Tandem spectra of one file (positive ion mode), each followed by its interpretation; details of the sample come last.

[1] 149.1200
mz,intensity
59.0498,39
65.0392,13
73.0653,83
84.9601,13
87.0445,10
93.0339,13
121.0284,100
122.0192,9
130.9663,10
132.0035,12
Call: Formula: undetermined. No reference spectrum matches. Observed at 5.4 min.

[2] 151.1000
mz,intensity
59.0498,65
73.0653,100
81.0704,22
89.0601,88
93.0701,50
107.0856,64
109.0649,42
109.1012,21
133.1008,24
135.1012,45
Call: By mass alone: 109.1012 C8H13+, 107.0856 C8H11+, 93.0701 C7H9+, 81.0704 C6H9+. Formula: undetermined. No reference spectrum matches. Observed at 5.4 min.

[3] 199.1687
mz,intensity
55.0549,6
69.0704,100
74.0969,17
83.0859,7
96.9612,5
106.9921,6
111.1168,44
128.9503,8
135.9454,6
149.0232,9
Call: C12H23O2+; most likely C12H22O2 as [M+H]+. No structure assigned. Observed at 5.4 min.
Annotated peaks: 55.0549 C4H7+; 69.0704 C5H9+; 83.0859 C6H11+; 111.1168 C8H15+ (loss of C4H8O2)

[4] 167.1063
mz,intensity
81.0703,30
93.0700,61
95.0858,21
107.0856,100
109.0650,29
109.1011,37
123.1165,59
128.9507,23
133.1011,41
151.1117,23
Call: C10H15O2+; most likely C10H14O2 as [M+H]+. No structure assigned. Observed at 5.5 min.
Structure candidates for C10H14O2 [M+H]+, most likely first: Nepetalactone, CC1=COC(=O)C2C(C)CCC12 (7%); Wine lactone, CC1=CC2OC(=O)C(C)C2CC1 (4%); something else (89%)
Annotated peaks: 81.0703 C6H9+ (loss of C4H6O2); 93.0700 C7H9+ (loss of C3H6O2); 95.0858 C7H11+ (loss of C3H4O2); 107.0856 C8H11+ (loss of C2H4O2); 109.0650 C7H9O+ (loss of C3H6O); 109.1011 C8H13+ (loss of C2H2O2); 123.1165 C9H15+ (loss of CO2)

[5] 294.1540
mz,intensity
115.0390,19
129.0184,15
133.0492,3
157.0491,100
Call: Likely Triethyl citrate, CCOC(=O)CC(O)(CC(=O)OCC)C(=O)OCC (C12H20O7, [M+NH4]+). Class: Carboxylic acids and derivatives. Observed at 5.5 min.
Structure candidates for C12H20O7 [M+NH4]+, most likely first: Triethyl citrate, CCOC(=O)CC(O)(CC(=O)OCC)C(=O)OCC (88%); something else (12%)
Annotated peaks: 115.0390 C5H7O3+; 129.0184 C5H5O4+; 157.0491 C7H9O4+

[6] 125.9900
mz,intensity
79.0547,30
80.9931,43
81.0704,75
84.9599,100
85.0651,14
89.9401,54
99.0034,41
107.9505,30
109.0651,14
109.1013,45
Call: Formula: undetermined. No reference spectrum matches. Observed at 5.5 min.

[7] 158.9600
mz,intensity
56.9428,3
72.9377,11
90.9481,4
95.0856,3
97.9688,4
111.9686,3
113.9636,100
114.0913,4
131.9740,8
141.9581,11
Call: Likely inorganic or metal-containing ion. Observed at 5.5 min.

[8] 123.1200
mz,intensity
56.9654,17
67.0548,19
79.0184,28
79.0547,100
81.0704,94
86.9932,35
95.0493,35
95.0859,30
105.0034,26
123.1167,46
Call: Formula: undetermined. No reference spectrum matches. Observed at 5.5 min.

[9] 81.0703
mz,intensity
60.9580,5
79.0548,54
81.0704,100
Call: Ion formula C6H9+; adduct and structure open. This scan alone may not settle the call. Observed at 5.5 min.

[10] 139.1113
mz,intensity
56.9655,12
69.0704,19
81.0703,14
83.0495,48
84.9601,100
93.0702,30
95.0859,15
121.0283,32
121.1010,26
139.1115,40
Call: Ion formula C9H15O+; adduct and structure open. Observed at 5.5 min.
Structure candidates for C9H14O [M+H]+, most likely first: Trans,cis-2,6-Nonadienal, CCC=CCCC=CC=O (14%); 7-methyloct-6-en-1-yn-3-ol, C#CC(O)CCC=C(C)C (5%); CC(C)C1C=CC(=O)CC1 (5%); something else (76%)
Annotated peaks: 69.0704 C5H9+ (loss of C4H6O); 81.0703 C6H9+ (loss of C3H6O); 83.0495 C5H7O+ (loss of C4H8); 93.0702 C7H9+ (loss of C2H6O); 95.0859 C7H11+ (loss of C2H4O); 121.1010 C9H13+ (loss of H2O); 139.1115 precursor

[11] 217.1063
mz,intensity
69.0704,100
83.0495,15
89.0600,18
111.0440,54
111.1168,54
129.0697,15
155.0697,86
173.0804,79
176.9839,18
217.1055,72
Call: C10H17O5+; most likely C10H16O5 as [M+H]+. No structure assigned. Observed at 5.5 min.
Structure candidates, most likely first: Lactone G (AA-DEG), O=C1CCCCC(=O)OCCOCCO1 as [M+H]+ (30%); bis(2-hydroxyethyl) hexanedioate, O=C(CCCCC(=O)OCCO)OCCO as [M+H-H2O]+ (10%); 6-[2-(2-hydroxyethoxy)ethoxy]-6-oxohexanoic acid, O=C(O)CCCCC(=O)OCCOCCO as [M+H-H2O]+ (3%); something else (57%)
Annotated peaks: 69.0704 C5H9+; 83.0495 C5H7O+; 89.0600 C4H9O2+; 111.0440 C6H7O2+; 111.1168 C8H15+; 155.0697 C8H11O3+ (loss of C2H6O2); 173.0804 C8H13O4+ (loss of C2H4O); 217.1055 precursor

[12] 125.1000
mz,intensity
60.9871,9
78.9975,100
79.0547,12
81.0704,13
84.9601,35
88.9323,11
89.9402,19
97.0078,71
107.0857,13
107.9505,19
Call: Formula: undetermined. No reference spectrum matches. Observed at 5.5 min.

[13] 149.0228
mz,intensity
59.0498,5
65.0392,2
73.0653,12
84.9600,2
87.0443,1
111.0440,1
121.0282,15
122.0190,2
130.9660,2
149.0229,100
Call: Ion formula C8H5O3+; adduct and structure open. This scan alone may not settle the call. Observed at 5.5 min.

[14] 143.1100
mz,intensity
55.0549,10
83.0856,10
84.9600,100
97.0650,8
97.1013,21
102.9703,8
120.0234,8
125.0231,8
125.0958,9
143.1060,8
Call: Formula: undetermined. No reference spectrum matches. Observed at 5.6 min.

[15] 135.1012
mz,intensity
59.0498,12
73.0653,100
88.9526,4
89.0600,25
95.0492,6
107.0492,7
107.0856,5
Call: Likely 2-(2-Ethoxyethoxy)ethanol, CCOCCOCCO (C6H14O3, [M+H]+). Class: Organooxygen compounds. Observed at 5.6 min.
Structure candidates for C6H14O3 [M+H]+, most likely first: 2-(2-Ethoxyethoxy)ethanol, CCOCCOCCO (80%); something else (20%)
Annotated peaks: 59.0498 C3H7O+ (loss of C3H8O2); 73.0653 C4H9O+ (loss of C2H6O2); 89.0600 C4H9O2+ (loss of C2H6O)

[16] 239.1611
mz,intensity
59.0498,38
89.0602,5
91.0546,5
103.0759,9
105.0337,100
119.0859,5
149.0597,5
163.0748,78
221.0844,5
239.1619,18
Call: Ion formula probably C12H24NaO3+. Another ion of the same compound would help confirm this. Observed at 5.6 min.

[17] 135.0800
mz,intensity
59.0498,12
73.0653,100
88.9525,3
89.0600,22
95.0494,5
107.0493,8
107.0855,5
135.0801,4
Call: Ion formula C9H11O+; adduct and structure open. Observed at 5.6 min.

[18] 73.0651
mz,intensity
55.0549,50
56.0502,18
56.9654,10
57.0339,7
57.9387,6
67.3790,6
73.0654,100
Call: C4H9O+; most likely C4H8O as [M+H]+. No structure assigned. This scan alone may not settle the call. Observed at 5.6 min.
Structure candidates for C4H8O [M+H]+, most likely first: Butanone, CCC(C)=O (28%); 2-methylpropanal, CC(C)C=O (12%); Tetrahydrofuran, C1CCOC1 (6%); 3-Buten-1-ol, C=CCCO (5%); Cyclobutanol, OC1CCC1 (3%); something else (46%)
Annotated peaks: 55.0549 C4H7+ (loss of H2O); 57.0339 C3H5O+ (loss of CH4); 73.0654 precursor

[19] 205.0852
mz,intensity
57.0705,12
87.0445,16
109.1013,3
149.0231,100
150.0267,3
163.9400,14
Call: [M+H-H2O]+ of C12H14O4; best candidate, uncertain: Monobutyl phthalate, CCCCOC(=O)c1ccccc1C(=O)O. Observed at 5.6 min.
Structure candidates for C12H14O4 [M+H-H2O]+, most likely first: Monobutyl phthalate, CCCCOC(=O)c1ccccc1C(=O)O (65%); something else (35%)
Annotated peaks: 57.0705 C4H9+; 87.0445 C4H7O2+; 149.0231 C8H5O3+ (loss of C4H8)

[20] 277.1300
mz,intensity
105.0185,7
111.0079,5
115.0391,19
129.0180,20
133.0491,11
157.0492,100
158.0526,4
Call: By mass alone: 115.0391 C5H7O3+, 105.0185 C3H5O4+. Candidate ion formulas, none certain: C13H17N4O3+ (score 0.08, explains 79%). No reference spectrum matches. Observed at 5.6 min.

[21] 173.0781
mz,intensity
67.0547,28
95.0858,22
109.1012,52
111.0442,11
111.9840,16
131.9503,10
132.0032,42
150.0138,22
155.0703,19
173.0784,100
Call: Ion formula C6H14NaO4+; adduct and structure open. Another ion of the same compound would help confirm this. Observed at 5.6 min.

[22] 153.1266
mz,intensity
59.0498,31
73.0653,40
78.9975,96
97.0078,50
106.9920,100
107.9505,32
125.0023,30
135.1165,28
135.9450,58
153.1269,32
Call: C10H17O+; most likely C10H16O as [M+H]+. No structure assigned. Some main peaks are unassigned, so the spectrum may be mixed. Observed at 5.6 min.

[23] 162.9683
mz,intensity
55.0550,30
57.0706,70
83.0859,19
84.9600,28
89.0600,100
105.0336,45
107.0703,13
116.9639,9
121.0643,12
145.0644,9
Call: Formula: undetermined. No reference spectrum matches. Observed at 5.6 min.

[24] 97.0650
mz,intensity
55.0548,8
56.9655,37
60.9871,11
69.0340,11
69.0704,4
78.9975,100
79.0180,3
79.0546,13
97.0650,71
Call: Ion formula probably C6H9O+. This scan alone may not settle the call. Observed at 5.6 min.

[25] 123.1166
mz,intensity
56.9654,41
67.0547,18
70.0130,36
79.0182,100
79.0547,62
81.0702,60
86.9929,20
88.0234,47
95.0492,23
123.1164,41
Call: Ion formula probably C9H15+. Possibly formed in the source. Some main peaks are unassigned, so the spectrum may be mixed. Observed at 5.7 min.

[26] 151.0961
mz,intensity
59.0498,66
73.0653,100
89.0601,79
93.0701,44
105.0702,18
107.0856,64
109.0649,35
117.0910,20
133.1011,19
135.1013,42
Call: C6H15O4+; most likely C6H14O4 as [M+H]+. No structure assigned. Observed at 5.7 min.

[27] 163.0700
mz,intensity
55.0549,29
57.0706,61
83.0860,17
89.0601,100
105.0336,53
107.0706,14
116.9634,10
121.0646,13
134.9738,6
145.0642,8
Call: By mass alone: 107.0706 C4H11O3+, 89.0601 C4H9O2+. Possible markers: 89.0601 (polyethylene glycol unit). Formula: undetermined. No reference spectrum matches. Observed at 5.7 min.

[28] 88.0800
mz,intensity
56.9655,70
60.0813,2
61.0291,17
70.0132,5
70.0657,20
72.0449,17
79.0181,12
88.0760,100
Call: Formula: undetermined. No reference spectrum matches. Observed at 5.7 min.

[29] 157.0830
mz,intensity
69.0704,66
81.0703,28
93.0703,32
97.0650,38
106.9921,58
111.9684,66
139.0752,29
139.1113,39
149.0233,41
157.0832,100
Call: Ion formula probably C6H14NaO3+. Another ion of the same compound would help confirm this. Some main peaks are unassigned, so the spectrum may be mixed. Observed at 5.7 min.

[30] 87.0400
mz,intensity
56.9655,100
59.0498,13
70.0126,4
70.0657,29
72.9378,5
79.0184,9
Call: Formula: undetermined. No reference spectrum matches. Observed at 5.7 min.

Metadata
Organisms in the study include: Bacteria, Fungi
Acquired on: Q Exactive Plus
Study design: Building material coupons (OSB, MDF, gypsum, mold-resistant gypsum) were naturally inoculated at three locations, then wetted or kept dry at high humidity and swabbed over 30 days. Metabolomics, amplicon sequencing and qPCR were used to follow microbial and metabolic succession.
Material: building material coupon swab
Setting: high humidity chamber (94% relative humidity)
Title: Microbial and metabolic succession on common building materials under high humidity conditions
